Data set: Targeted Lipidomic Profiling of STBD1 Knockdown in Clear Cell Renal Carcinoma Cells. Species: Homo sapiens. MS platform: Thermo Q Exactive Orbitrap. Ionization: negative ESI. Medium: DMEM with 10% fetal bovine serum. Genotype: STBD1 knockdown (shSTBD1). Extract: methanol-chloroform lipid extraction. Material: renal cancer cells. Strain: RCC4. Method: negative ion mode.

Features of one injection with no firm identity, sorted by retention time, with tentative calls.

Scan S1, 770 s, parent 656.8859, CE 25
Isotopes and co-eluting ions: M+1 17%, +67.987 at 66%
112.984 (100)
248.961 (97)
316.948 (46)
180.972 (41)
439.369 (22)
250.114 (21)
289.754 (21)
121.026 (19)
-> Likely inorganic or metal-containing ion. Estimated probability 0.80.

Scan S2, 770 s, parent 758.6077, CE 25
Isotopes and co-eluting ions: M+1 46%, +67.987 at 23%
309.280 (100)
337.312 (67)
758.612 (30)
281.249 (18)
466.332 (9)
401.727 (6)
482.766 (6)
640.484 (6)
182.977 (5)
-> Likely the lipid PE O-38:1 (C43H86NO7P, [M-H]-). Estimated probability 0.77.
Peak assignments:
  281.249 = C18H33O2-
  309.280 = C20H37O2-
  337.312 = C22H41O2-
  758.612 = precursor

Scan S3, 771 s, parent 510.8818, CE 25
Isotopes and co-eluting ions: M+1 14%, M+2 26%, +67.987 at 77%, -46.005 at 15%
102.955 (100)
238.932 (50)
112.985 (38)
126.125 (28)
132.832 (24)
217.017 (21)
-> Likely inorganic or metal-containing ion. This scan alone may not settle the call. Estimated probability 0.78.

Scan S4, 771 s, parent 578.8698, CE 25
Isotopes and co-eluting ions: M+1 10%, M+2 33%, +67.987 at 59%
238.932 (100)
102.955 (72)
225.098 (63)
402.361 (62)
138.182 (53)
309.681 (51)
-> Probably not a sample metabolite as such: salt cluster ion, C8H8O16ClNa8-. This scan alone may not settle the call. Estimated probability 0.72.

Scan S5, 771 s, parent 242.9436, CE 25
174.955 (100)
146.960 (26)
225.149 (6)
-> Likely inorganic or metal-containing ion. This scan alone may not settle the call. Estimated probability 0.78. The spectrum may be mixed.

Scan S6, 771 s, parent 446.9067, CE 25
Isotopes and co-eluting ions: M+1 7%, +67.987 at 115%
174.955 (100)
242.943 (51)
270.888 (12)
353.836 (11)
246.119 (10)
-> Likely inorganic or metal-containing ion. Estimated probability 0.65.

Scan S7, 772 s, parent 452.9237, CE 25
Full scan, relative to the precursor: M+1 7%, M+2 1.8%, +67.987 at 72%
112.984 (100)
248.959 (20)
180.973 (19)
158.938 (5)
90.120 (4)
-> Likely inorganic or metal-containing ion. Estimated probability 0.80.

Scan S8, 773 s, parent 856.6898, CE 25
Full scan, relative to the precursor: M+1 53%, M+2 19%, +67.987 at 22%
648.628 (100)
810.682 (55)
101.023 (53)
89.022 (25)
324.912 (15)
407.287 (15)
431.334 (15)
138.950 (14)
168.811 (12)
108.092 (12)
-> Best ion formula, uncertain: C49H94NO10-. This scan alone may not settle the call.
